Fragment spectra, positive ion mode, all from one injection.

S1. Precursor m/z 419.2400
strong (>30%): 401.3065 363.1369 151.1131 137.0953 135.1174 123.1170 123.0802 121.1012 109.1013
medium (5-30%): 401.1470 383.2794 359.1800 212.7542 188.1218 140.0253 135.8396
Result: Tentative composition C22H36NaO6+. It comes off at 515 s.
Peak assignments: m/z 109.1013 C8H13+; m/z 121.1012 C9H13+; m/z 123.0802 C8H11O+; m/z 123.1170 C9H15+; m/z 135.1174 C10H15+; m/z 137.0953 C9H13O+
Ranked candidates for C22H36O6 [M+Na]+: CC(=O)OCC1(C)C(O)CCC2(C)C1CC(=O)C(C)C21CCC(C)(CCO)O1 0.10; C=C1CCC2C(C)(CO)C(O)CCC2(C)C1CC=C(C(=O)OCC)C(O)CO 0.03; none of these 0.87

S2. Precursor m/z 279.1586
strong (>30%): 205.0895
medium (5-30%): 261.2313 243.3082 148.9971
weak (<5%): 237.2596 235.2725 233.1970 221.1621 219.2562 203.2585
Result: Composition C16H23O4+; not identified further. This scan alone may not settle the call. Some main peaks are unassigned, so the spectrum may be mixed. It comes off at 517 s.

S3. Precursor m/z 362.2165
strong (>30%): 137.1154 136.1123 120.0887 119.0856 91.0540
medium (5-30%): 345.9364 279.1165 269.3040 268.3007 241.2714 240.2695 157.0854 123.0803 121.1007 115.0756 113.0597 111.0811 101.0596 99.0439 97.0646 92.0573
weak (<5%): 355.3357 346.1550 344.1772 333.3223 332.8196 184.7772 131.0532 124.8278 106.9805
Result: Tentative composition C17H32NO7+. This spectrum alone may not be enough to confirm it. It comes off at 518 s.
Peak assignments: m/z 91.0540 C7H7+; m/z 97.0646 C6H9O+; m/z 99.0439 C5H7O2+; m/z 101.0596 C5H9O2+; m/z 111.0811 C7H11O+; m/z 113.0597 C6H9O2+; m/z 115.0756 C6H11O2+; m/z 119.0856 C9H11+; m/z 121.1007 C9H13+; m/z 123.0803 C8H11O+; m/z 136.1123 C9H14N+; m/z 157.0854 C8H13O3+

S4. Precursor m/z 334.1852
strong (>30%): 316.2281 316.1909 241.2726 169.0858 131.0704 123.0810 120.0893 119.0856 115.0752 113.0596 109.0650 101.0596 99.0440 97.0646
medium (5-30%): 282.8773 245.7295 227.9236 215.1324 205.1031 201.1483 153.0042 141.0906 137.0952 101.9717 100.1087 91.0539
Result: Tentative composition C15H28NO7+. This spectrum alone may not be enough to confirm it. It comes off at 519 s.
Peak assignments: m/z 91.0539 C7H7+; m/z 97.0646 C6H9O+; m/z 99.0440 C5H7O2+; m/z 101.0596 C5H9O2+; m/z 109.0650 C7H9O+; m/z 113.0596 C6H9O2+; m/z 115.0752 C6H11O2+; m/z 119.0856 C9H11+; m/z 123.0810 C8H11O+; m/z 131.0704 C6H11O3+; m/z 137.0952 C9H13O+; m/z 141.0906 C8H13O2+; m/z 169.0858 C9H13O3+; m/z 201.1483 C11H21O3+

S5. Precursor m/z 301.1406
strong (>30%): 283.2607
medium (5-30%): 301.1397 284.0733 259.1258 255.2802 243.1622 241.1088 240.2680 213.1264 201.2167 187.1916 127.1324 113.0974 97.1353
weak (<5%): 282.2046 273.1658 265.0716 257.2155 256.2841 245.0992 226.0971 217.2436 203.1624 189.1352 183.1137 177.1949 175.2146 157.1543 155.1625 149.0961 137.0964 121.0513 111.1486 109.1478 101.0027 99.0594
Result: Composition C16H22NaO4+; not identified further. Another ion of the same compound would help confirm this. Some main peaks are unassigned, so the spectrum may be mixed. It comes off at 521 s.

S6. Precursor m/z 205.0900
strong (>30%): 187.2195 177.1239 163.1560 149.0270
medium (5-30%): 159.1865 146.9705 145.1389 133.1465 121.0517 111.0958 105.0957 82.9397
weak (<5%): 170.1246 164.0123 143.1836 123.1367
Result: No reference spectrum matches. Formula: undetermined. Losses from the precursor: C4H8 to 149.0270. It comes off at 522 s.

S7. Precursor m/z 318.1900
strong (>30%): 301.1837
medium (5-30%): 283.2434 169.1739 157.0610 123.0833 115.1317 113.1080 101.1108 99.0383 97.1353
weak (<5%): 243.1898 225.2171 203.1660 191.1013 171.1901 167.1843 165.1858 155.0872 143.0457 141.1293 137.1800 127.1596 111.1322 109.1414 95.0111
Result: Composition C15H28NO6+; not identified further. This scan alone may not settle the call. Some main peaks are unassigned, so the spectrum may be mixed. It comes off at 523 s.

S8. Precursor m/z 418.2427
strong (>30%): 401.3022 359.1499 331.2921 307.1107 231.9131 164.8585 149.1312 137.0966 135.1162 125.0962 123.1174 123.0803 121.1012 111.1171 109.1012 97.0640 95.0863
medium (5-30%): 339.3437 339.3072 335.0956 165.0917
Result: Tentative composition C20H36NO8+. This scan alone may not settle the call. It comes off at 523 s.
Peak assignments: m/z 95.0863 C7H11+; m/z 97.0640 C6H9O+; m/z 109.1012 C8H13+; m/z 111.1171 C8H15+; m/z 121.1012 C9H13+; m/z 123.0803 C8H11O+; m/z 123.1174 C9H15+; m/z 125.0962 C8H13O+; m/z 135.1162 C10H15+; m/z 137.0966 C9H13O+; m/z 165.0917 C10H13O2+

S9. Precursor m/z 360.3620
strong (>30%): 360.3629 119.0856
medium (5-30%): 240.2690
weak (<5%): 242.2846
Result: Tentatively (4-ethylphenyl)methyl-dimethyl-tetradecylazanium, CCCCCCCCCCCCCC[N+](C)(C)Cc1ccc(CC)cc1 or a related isomer (C25H46N, [M]+). Class: Benzene and substituted derivatives. It comes off at 524 s.
Peak assignments: m/z 119.0856 C9H11+; m/z 240.2690 C16H34N+; m/z 242.2846 C16H36N+; m/z 360.3629 C25H46N+ (precursor)
Ranked candidates for C25H46N [M]+: (4-ethylphenyl)methyl-dimethyl-tetradecylazanium, CCCCCCCCCCCCCC[N+](C)(C)Cc1ccc(CC)cc1 0.62; none of these 0.38

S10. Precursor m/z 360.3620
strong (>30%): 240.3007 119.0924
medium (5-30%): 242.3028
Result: Composition C25H46N+; not identified further. This scan alone may not settle the call. Some main peaks are unassigned, so the spectrum may be mixed. It comes off at 525 s.

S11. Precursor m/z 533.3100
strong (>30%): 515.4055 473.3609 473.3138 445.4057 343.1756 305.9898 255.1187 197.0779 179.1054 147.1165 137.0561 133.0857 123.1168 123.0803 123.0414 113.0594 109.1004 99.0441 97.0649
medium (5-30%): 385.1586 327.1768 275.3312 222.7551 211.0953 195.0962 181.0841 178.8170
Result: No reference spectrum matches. Formula: undetermined. Fragments with one fitting formula: 147.1165 C11H15+, 133.0857 C6H13O3+, 123.1168 C9H15+, 123.0803 C8H11O+, 113.0594 C6H9O2+, 99.0441 C5H7O2+, 97.0649 C6H9O+. It comes off at 526 s.

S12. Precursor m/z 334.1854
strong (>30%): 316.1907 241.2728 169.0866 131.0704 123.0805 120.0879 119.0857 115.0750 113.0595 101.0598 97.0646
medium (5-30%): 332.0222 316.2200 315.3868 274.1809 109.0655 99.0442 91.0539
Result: Tentative composition C15H28NO7+. This spectrum alone may not be enough to confirm it. It comes off at 531 s.
Peak assignments: m/z 91.0539 C7H7+; m/z 97.0646 C6H9O+; m/z 99.0442 C5H7O2+; m/z 101.0598 C5H9O2+; m/z 109.0655 C7H9O+; m/z 113.0595 C6H9O2+; m/z 115.0750 C6H11O2+; m/z 119.0857 C9H11+; m/z 123.0805 C8H11O+; m/z 131.0704 C6H11O3+; m/z 169.0866 C9H13O3+

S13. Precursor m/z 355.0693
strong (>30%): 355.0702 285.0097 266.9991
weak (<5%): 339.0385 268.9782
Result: Likely siloxane background ion. It comes off at 532 s.

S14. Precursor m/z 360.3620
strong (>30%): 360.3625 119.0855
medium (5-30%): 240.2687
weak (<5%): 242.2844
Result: Tentatively (4-ethylphenyl)methyl-dimethyl-tetradecylazanium, CCCCCCCCCCCCCC[N+](C)(C)Cc1ccc(CC)cc1 or a related isomer (C25H46N, [M]+). It comes off at 535 s.
Peak assignments: m/z 119.0855 C9H11+; m/z 240.2687 C16H34N+; m/z 242.2844 C16H36N+; m/z 360.3625 C25H46N+ (precursor)
Ranked candidates for C25H46N [M]+: (4-ethylphenyl)methyl-dimethyl-tetradecylazanium, CCCCCCCCCCCCCC[N+](C)(C)Cc1ccc(CC)cc1 0.62; none of these 0.38

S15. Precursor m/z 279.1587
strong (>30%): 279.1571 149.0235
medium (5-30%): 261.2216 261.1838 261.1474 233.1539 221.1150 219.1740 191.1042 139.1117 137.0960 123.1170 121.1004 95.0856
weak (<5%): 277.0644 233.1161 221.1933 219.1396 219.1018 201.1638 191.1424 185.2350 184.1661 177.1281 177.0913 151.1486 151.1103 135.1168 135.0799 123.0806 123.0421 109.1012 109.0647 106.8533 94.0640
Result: Ion C16H23O4+, likely [M+H]+ of C16H22O4; structure open. Class: Benzene and substituted derivatives. It comes off at 538 s.
Peak assignments: m/z 95.0856 C7H11+; m/z 109.0647 C7H9O+; m/z 109.1012 C8H13+; m/z 121.1004 C9H13+; m/z 123.0806 C8H11O+; m/z 123.1170 C9H15+; m/z 137.0960 C9H13O+; m/z 139.1117 C9H15O+; m/z 149.0235 C8H5O3+; m/z 177.1281 C12H17O+; m/z 219.1018 C13H15O3+; m/z 233.1539 C15H21O2+; m/z 279.1571 C16H23O4+ (precursor)
Ranked candidates for C16H22O4 [M+H]+: Dibutyl phthalate, CCCCOC(=O)c1ccccc1C(=O)OCCCC 0.30; Diisobutyl phthalate, CC(C)COC(=O)c1ccccc1C(=O)OCC(C)C 0.08; MEHP, CCCCC(CC)COC(=O)c1ccccc1C(=O)O 0.07; Octyl hydrogen phthalate, CCCCCCCCOC(=O)c1ccccc1C(=O)O 0.06; none of these 0.49

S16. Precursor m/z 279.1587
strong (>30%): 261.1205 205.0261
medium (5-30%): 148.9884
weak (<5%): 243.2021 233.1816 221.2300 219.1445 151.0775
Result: Composition C16H23O4+; not identified further. This scan alone may not settle the call. Some main peaks are unassigned, so the spectrum may be mixed. It comes off at 539 s.

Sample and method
Source: Homo sapiens
Acquired on: LTQ Orbitrap Velos
Material: hepatocarcinoma cell line cells
Method: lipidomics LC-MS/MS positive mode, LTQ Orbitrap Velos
Extract: chloroform/methanol lipid phase (MPLEx)
Time: 24 h
Treatment: Ebola virus infection
Project: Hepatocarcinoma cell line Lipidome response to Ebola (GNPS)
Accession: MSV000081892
